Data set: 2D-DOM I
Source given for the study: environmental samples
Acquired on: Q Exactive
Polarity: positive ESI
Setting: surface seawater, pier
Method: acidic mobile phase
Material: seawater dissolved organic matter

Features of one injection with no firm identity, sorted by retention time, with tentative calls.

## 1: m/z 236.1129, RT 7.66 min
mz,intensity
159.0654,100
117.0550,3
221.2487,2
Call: Tentatively triacetin, CC(=O)OCC(COC(C)=O)OC(C)=O or a related isomer (C9H14O6, [M+NH4]+).
Candidates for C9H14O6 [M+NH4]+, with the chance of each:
triacetin, CC(=O)OCC(COC(C)=O)OC(C)=O: 0.49
something else: 0.51
Fragment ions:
159.0654 C7H11O4+ loss of C2H7NO2

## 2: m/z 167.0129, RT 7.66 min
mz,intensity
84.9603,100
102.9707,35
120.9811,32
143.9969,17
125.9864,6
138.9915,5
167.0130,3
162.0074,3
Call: Reads as inorganic or metal-containing ion.

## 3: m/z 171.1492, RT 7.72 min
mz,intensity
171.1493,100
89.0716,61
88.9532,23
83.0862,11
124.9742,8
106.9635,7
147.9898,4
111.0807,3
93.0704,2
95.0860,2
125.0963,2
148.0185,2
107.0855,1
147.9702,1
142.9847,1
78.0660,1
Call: Ion C9H19N2O+, likely [M+H]+ of C9H18N2O; structure open.
Fragment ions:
83.0862 C6H11+ loss of C3H8N2O
89.0716 C3H9N2O+ loss of C6H10
111.0807 C7H11O+ loss of C2H8N2
171.1493 C9H19N2O+ (precursor)
